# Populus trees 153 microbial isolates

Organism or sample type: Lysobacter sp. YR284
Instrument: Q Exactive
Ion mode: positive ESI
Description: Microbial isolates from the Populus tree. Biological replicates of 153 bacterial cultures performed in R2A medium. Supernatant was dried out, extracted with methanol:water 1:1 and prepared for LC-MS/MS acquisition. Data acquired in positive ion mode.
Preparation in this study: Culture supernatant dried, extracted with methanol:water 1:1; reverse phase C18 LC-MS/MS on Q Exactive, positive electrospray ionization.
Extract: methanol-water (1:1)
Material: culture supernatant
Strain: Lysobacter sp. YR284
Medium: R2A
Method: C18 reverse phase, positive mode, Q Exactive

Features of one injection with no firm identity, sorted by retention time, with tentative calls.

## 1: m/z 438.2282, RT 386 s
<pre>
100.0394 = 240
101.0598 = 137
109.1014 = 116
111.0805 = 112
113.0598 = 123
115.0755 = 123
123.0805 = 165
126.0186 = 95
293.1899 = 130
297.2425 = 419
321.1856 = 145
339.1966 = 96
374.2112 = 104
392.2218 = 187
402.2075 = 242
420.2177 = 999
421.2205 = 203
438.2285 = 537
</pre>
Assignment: Tentative composition C26H32NO5+.
Peak formulas, by exact mass: 100.0394 = C4H6NO2+; 101.0598 = C5H9O2+; 109.1014 = C8H13+; 111.0805 = C7H11O+; 113.0598 = C6H9O2+; 115.0755 = C6H11O2+; 123.0805 = C8H11O+; 126.0186 = C5H4NO3+; 293.1899 = C21H25O+; 321.1856 = C22H25O2+; 339.1966 = C22H27O3+; 374.2112 = C25H28NO2+; 392.2218 = C25H30NO3+; 402.2075 = C26H28NO3+; 420.2177 = C26H30NO4+; 438.2285 = C26H32NO5+ (precursor)

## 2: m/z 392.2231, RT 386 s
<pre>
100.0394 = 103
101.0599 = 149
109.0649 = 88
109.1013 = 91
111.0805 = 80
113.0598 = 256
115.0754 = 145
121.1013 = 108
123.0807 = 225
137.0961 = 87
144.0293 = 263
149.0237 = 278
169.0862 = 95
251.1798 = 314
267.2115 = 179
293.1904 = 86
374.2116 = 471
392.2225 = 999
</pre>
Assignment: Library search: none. Formula candidates: C25H30NO3+ (score 0.82, explains 90%). If C25H30NO3+: fragments: 374.2116 C25H28NO2+, 293.1904 C21H25O+, 267.2115 C20H27+, 251.1798 C19H23+, 169.0862 C9H13O3+, 149.0237 C8H5O3+, 137.0961 C9H13O+, 123.0807 C8H11O+, 121.1013 C9H13+, 115.0754 C6H11O2+, 113.0598 C6H9O2+, 111.0805 C7H11O+, 109.1013 C8H13+, 109.0649 C7H9O+, 101.0599 C5H9O2+, 100.0394 C4H6NO2+. Mass differences fit H2O to 374.2116.

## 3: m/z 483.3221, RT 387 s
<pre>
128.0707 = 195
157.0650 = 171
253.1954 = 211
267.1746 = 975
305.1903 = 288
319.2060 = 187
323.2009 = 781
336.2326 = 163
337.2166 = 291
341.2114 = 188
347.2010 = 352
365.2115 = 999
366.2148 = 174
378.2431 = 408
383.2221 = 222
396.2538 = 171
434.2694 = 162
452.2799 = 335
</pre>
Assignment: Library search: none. Formula candidates: C29H43N2O4+ (score 0.64, explains 91%). The first would be C29H42N2O4 as [M+H]+. If C29H43N2O4+: main product ions: 452.2799 C28H38NO4+, 434.2694 C28H36NO3+, 396.2538 C25H34NO3+, 383.2221 C24H31O4+, 378.2431 C25H32NO2+, 365.2115 C24H29O3+, 341.2114 C22H29O3+, 337.2166 C23H29O2+, 336.2326 C23H30NO+, 323.2009 C22H27O2+, 319.2060 C23H27O+, 305.1903 C22H25O+, 267.1746 C19H23O+, 253.1954 C19H25+, 157.0650 C11H9O+, 128.0707 C6H10NO2+. Mass differences fit CH5N to 452.2799.

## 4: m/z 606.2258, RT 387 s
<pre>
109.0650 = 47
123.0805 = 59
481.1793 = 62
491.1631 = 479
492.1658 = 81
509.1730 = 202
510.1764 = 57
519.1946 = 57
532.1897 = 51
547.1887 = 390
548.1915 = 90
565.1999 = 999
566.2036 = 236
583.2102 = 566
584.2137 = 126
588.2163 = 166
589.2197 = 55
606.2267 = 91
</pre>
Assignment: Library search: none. Formula: undetermined. Mass differences fit H2O to 588.2163. Small ions: 123.0805 C8H11O+.

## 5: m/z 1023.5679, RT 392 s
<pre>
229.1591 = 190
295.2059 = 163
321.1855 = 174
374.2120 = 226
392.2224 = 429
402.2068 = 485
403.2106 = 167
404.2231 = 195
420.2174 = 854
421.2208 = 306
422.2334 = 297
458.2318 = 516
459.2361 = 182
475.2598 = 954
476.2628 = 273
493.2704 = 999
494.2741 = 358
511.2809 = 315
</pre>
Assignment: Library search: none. Formula: undetermined.

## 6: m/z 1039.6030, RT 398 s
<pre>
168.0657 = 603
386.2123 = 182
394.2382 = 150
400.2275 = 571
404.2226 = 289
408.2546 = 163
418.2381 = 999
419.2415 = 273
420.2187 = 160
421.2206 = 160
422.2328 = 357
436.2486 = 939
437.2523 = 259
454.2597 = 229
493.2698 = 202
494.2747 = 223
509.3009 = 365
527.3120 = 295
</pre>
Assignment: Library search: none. Formula: undetermined. Small ions: 168.0657 C8H10NO3+.

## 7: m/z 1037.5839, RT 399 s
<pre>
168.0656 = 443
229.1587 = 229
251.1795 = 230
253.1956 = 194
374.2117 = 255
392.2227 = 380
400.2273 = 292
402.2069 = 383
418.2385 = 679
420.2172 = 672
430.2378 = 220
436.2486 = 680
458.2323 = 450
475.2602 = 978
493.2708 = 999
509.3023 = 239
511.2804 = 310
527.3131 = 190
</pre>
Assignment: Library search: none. Formula: undetermined. Small ions: 168.0656 C8H10NO3+.

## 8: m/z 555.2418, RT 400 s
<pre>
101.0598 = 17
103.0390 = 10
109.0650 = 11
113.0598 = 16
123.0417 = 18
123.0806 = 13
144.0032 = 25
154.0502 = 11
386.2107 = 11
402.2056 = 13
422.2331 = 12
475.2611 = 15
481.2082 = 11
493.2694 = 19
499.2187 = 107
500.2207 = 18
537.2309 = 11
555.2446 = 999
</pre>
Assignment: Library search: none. Formula: undetermined. Mass differences fit H2O to 537.2309. Small ions: 154.0502 C7H8NO3+, 123.0806 C8H11O+, 113.0598 C6H9O2+, 109.0650 C7H9O+, 103.0390 C4H7O3+, 101.0598 C5H9O2+.

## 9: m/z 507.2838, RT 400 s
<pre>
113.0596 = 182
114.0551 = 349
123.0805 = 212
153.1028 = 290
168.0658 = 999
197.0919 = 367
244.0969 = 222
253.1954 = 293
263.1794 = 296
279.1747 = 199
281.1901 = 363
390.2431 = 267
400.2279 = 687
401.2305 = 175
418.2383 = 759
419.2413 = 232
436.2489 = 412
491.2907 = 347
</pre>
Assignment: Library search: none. Formula: undetermined. Small ions: 168.0658 C8H10NO3+, 153.1028 C8H13N2O+, 123.0805 C8H11O+, 114.0551 C5H8NO2+, 113.0596 C6H9O2+.

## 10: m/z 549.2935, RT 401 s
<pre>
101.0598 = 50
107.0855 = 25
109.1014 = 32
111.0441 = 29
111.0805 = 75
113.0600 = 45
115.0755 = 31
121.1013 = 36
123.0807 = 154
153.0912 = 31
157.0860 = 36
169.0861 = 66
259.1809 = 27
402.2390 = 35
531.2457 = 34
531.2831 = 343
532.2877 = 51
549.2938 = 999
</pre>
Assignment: Tentative composition C30H42N2NaO6+. A better scan would help confirm this.
Peak formulas, by exact mass: 101.0598 = C5H9O2+; 107.0855 = C8H11+; 109.1014 = C8H13+; 111.0441 = C6H7O2+; 111.0805 = C7H11O+; 113.0600 = C6H9O2+; 115.0755 = C6H11O2+; 121.1013 = C9H13+; 123.0807 = C8H11O+; 153.0912 = C9H13O2+; 157.0860 = C8H13O3+; 169.0861 = C9H13O3+; 259.1809 = C16H23N2O+; 531.2831 = C30H40N2NaO5+; 549.2938 = C30H42N2NaO6+ (precursor)

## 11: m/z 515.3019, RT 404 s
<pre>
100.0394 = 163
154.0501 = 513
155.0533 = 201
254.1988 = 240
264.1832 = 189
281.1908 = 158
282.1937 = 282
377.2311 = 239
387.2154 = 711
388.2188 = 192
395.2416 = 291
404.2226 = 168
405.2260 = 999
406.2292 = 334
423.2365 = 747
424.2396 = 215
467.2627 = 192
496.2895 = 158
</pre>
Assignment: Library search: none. Formula: undetermined. Small ions: 154.0501 C7H8NO3+, 100.0394 C4H6NO2+.

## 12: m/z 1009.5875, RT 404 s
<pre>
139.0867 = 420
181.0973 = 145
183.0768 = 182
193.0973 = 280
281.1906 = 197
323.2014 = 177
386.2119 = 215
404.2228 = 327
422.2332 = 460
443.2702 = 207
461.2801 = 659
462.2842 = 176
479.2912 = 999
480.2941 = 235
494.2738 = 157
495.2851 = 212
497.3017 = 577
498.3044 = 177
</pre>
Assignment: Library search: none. Formula: undetermined. Small ions: 139.0867 C7H11N2O+.

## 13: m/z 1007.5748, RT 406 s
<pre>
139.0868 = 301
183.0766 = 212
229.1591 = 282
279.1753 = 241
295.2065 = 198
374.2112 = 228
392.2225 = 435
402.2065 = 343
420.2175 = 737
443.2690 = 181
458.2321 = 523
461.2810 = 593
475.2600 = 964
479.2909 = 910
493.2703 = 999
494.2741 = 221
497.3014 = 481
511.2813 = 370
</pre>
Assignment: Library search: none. Formula: undetermined. Small ions: 139.0868 C7H11N2O+.

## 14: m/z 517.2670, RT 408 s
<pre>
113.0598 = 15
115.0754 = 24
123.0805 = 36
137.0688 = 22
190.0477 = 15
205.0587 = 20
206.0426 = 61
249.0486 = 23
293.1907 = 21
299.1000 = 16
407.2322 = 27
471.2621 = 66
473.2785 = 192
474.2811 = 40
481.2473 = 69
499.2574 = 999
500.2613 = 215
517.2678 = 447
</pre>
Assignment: Tentative composition C29H38N2NaO5+.
Peak formulas, by exact mass: 206.0426 = C8H9NNaO4+; 471.2621 = C28H36N2NaO3+; 473.2785 = C28H38N2NaO3+; 499.2574 = C29H36N2NaO4+; 517.2678 = C29H38N2NaO5+ (precursor)

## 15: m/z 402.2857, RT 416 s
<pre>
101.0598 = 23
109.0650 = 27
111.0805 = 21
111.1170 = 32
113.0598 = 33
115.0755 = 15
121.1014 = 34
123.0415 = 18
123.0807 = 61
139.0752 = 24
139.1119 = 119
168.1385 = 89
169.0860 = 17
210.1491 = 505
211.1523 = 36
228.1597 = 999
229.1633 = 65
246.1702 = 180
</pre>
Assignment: C21H40NO6+; most likely C21H39NO6 as [M+H]+. No structure assigned.
Peak formulas, by exact mass: 123.0807 = C8H11O+; 139.1119 = C9H15O+; 168.1385 = C10H18NO+; 210.1491 = C12H20NO2+; 228.1597 = C12H22NO3+; 246.1702 = C12H24NO4+
